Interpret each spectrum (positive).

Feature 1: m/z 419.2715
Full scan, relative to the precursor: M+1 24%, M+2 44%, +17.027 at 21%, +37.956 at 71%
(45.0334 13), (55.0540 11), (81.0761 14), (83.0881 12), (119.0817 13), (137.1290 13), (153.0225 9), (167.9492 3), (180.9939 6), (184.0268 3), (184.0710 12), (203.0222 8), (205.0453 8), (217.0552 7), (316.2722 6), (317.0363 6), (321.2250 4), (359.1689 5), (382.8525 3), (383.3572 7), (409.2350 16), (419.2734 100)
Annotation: By mass alone: 55.0540 C4H7+, 45.0334 C2H5O+. Retention time: 15.2 min. Collision energy 20.

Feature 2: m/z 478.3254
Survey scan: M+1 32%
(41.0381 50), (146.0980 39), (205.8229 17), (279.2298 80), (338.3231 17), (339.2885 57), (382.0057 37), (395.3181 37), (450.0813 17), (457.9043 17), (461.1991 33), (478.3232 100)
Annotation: Ion formula probably C24H49NO6P+. A better scan would help confirm this. Retention time: 15.2 min. Collision energy 20.

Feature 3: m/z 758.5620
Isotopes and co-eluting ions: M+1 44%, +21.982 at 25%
(124.9978 4), (184.0715 100) C5H15NO4P+, (185.0744 6), (756.5338 2), (758.5617 23) C42H81NO8P+ (precursor)
Annotation: Tentatively the lipid PC 34:2 (C42H80NO8P, [M+H]+). Estimated probability 0.54. Retention time: 15.2 min. Collision energy 20.

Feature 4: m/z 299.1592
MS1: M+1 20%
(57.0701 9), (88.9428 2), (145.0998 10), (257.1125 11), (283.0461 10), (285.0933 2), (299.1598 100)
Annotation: Neutral losses: C3H6 to 257.1125. By mass alone: 145.0998 C11H13+. Retention time: 15.2 min. Collision energy 20.

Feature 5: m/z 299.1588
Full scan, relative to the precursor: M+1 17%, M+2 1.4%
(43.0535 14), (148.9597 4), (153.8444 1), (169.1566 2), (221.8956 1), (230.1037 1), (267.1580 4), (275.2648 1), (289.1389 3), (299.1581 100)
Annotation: By mass alone: 43.0535 C3H7+. Retention time: 15.2 min. Collision energy 20.

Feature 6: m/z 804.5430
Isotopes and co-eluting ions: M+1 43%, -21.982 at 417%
(99.1152 10) C7H15+, (119.0835 7), (137.1303 10), (146.9803 47) C2H5NaO4P+, (155.1752 10), (184.0722 100), (185.0735 14), (187.0790 7), (313.2719 9) C19H37O3+, (338.1923 7) C16H29NNaO5+, (477.1617 10), (489.2349 21) C25H39NaO6P+, (520.3328 6) C24H52NNaO7P+, (547.4042 7), (619.5612 6), (621.4764 52), (622.4841 17), (623.5505 9), (745.4689 13), (746.4709 8), (802.6772 19), (804.5440 61) C44H80NNaO8P+ (precursor)
Annotation: Ion formula probably C44H80NNaO8P+. Class: Glycerophospholipids. Estimated probability 0.74. Retention time: 15.2 min. Collision energy 20.

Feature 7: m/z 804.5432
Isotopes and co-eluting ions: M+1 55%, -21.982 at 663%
(57.0323 8) C3H5O+, (67.0530 10) C5H7+, (125.0007 8), (146.9810 50) C2H5NaO4P+, (184.0721 63), (209.1301 8) C16H17+, (240.2389 9), (257.2409 10), (261.0719 8), (368.1584 10), (599.5013 9), (621.4773 37), (622.4866 13), (622.5111 8), (623.4861 15), (624.5585 10), (745.4792 13), (782.5627 9), (784.5695 11), (796.5223 8), (802.6850 12), (804.5480 100) C44H80NNaO8P+ (precursor)
Annotation: Ion formula probably C44H80NNaO8P+. Class: Glycerophospholipids. Estimated probability 0.66. Retention time: 15.2 min. Collision energy 20.

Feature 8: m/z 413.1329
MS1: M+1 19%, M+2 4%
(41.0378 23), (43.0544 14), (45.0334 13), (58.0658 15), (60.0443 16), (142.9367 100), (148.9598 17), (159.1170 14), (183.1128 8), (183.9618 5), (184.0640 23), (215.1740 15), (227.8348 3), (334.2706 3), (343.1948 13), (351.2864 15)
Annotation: By mass alone: 60.0443 C2H6NO+, 45.0334 C2H5O+, 43.0544 C3H7+, 41.0378 C3H5+. Retention time: 15.2 min. Collision energy 20.

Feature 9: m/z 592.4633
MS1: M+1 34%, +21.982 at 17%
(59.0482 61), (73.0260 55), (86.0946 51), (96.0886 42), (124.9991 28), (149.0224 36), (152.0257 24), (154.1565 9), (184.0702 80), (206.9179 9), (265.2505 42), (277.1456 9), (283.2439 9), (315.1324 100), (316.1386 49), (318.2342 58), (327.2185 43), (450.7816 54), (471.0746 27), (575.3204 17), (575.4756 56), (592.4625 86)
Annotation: Ion formula probably C32H67NO6P+. A better scan would help confirm this. Retention time: 15.2 min. Collision energy 20.

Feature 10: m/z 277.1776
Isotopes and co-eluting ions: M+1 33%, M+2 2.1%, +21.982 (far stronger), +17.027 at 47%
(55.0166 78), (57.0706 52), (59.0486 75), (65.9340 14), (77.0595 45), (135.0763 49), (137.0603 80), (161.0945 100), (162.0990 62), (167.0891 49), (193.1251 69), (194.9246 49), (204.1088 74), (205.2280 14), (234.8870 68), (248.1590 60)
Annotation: Ion formula probably C17H25O3+. Some main peaks are unassigned, so the spectrum may be mixed. Retention time: 15.2 min. Collision energy 20.

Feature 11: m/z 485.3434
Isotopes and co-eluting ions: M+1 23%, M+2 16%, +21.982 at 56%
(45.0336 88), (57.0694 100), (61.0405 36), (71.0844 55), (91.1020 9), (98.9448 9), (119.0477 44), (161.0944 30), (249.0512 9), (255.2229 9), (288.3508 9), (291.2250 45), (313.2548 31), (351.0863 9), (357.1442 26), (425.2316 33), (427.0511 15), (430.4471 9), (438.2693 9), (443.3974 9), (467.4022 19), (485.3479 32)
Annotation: By mass alone: 161.0944 C11H13O+, 57.0694 C4H9+, 45.0336 C2H5O+. Retention time: 15.2 min. Collision energy 20.

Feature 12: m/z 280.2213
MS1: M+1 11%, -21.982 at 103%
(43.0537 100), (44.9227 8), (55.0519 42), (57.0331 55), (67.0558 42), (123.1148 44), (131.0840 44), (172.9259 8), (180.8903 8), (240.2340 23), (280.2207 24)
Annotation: Composition C15H31NNaO2+; not identified further. Another ion of the same compound would help confirm this. Retention time: 15.2 min. Collision energy 20.

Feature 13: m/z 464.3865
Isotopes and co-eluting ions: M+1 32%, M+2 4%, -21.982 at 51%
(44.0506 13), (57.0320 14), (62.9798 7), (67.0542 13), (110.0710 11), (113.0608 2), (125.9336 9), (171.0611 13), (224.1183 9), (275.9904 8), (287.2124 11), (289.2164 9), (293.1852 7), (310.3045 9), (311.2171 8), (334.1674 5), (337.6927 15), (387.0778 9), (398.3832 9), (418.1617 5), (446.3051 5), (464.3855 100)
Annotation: By mass alone: 110.0710 C5H8N3+, 67.0542 C5H7+. Commonly read as 110.0710 (histidine immonium), though other structures fit. Retention time: 15.2 min. Collision energy 20.

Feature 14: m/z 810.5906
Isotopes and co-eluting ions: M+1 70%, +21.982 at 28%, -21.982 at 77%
(45.0332 1), (86.0962 1), (124.9991 6) C2H6O4P+, (146.9793 5), (162.9530 1), (177.1612 1), (184.0717 100) C5H15NO4P+, (185.0747 6), (207.9958 1), (267.2717 1), (370.3539 2), (526.3235 2), (541.3829 1), (597.4854 1), (605.5349 1), (626.5846 3), (627.5276 2), (627.5862 2), (780.5544 2), (787.6585 1), (808.5775 3), (810.5928 10) C46H85NO8P+ (precursor)
Annotation: Likely formula C46H84NO8P ([M+H]+, ion C46H85NO8P+). Class: Glycerophospholipids. Estimated probability 0.89. Retention time: 15.2 min. Collision energy 20.

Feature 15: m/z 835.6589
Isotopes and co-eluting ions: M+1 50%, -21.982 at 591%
(86.0951 15) C5H12N+, (124.9989 18), (131.0860 21), (146.9799 66), (184.0725 96), (341.2993 13), (390.3742 10), (565.9302 17), (632.6185 10), (635.4523 12), (650.5826 10) C44H76NO2+, (651.5285 24), (651.5797 15), (652.5293 18), (652.5948 95) C42H79NNaO2+, (653.5971 42), (775.5224 10), (776.5511 11), (777.5782 18), (784.5126 12), (833.6385 14), (835.6581 100) C47H93N2NaO6P+ (precursor)
Annotation: Ion formula probably C47H93N2NaO6P+. Class: Sphingolipids. Another ion of the same compound would help confirm this. Estimated probability 0.89. Retention time: 15.2 min. Collision energy 20.

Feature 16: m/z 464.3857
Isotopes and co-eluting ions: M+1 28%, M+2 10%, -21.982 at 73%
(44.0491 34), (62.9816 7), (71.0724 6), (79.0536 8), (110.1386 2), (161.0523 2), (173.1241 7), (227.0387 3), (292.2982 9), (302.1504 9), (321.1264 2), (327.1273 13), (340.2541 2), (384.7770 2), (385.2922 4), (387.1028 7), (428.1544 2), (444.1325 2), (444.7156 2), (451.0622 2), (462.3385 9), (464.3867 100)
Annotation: By mass alone: 79.0536 C6H7+, 44.0491 C2H6N+. Retention time: 15.2 min. Collision energy 20.

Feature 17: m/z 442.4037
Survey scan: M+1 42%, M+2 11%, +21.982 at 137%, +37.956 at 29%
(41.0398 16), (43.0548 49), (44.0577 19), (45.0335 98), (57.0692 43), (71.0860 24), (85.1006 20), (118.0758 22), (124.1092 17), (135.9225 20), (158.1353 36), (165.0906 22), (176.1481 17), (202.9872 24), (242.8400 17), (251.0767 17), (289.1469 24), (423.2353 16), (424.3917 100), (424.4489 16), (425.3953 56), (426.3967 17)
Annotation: By mass alone: 85.1006 C6H13+, 57.0692 C4H9+, 45.0335 C2H5O+. Retention time: 15.2 min. Collision energy 20.

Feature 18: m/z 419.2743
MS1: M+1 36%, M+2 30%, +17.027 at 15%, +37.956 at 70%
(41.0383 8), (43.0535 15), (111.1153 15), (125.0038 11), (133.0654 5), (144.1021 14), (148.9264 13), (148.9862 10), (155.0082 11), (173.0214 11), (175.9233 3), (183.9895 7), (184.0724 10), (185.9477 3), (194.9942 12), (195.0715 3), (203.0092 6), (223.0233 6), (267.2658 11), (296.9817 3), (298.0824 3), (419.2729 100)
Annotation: By mass alone: 43.0535 C3H7+, 41.0383 C3H5+. Retention time: 15.2 min. Collision energy 20.

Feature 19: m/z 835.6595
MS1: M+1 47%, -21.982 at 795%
(99.1165 9) C7H15+, (120.0785 9) C6H11NNa+, (146.9796 21), (184.0719 60), (440.2332 10), (650.5832 7) C44H76NO2+, (651.5252 12), (651.5867 7), (652.5369 12), (652.5920 36), (653.5948 16), (654.4543 6), (654.6155 9), (655.6072 7), (727.2999 8), (752.5562 7), (766.5526 6), (776.5797 11), (777.5885 12), (833.5724 13), (833.6470 12), (835.6592 100) C47H93N2NaO6P+ (precursor)
Annotation: Ion formula probably C47H93N2NaO6P+. Class: Sphingolipids. Another ion of the same compound would help confirm this. Estimated probability 0.87. Retention time: 15.2 min. Collision energy 20.

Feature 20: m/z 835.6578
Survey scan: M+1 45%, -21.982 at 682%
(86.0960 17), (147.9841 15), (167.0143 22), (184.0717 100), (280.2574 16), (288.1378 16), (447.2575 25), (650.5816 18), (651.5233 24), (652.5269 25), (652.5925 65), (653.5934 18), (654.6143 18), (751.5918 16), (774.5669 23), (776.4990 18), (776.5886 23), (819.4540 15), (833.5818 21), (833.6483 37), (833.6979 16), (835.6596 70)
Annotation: Ion formula probably C47H93N2NaO6P+. Another ion of the same compound would help confirm this. Retention time: 15.2 min. Collision energy 20.

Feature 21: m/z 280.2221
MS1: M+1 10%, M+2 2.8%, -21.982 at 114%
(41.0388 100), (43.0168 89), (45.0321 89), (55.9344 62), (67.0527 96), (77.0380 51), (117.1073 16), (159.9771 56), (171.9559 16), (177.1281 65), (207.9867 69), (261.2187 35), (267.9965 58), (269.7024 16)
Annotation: By mass alone: 77.0380 C6H5+, 41.0388 C3H5+. Retention time: 15.3 min. Collision energy 20.

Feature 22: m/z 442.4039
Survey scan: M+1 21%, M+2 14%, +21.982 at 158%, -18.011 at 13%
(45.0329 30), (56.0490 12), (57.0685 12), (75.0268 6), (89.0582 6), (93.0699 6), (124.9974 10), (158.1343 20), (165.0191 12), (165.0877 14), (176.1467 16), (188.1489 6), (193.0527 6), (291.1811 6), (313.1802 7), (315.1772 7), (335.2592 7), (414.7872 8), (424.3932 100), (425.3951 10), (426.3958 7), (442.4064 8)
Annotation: Tentative formulas, best first: C27H56NOS+, score 0.18. By mass alone: 56.0490 C3H6N+, 45.0329 C2H5O+. Retention time: 15.3 min. Collision energy 20.

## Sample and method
Organism: Homo sapiens
Acquired on: Bruker TIMS tof MS
Study design: Evaluates filter aided sample preparation (FASP) as a way to isolate both protein and metabolite fractions from one urine sample. Metabolite profiles of FASP filtrate and FASP residue (concentrate) are compared with untreated raw urine by LC-MS.
Extract: FASP residue (concentrate)
Material: urine
Sample metadata: chromatography: Reversed phase; Bruker Intensity Solo 1.8 C18-2 (2.1 × 100 mm 1.8 μm 90 Å)
Dataset: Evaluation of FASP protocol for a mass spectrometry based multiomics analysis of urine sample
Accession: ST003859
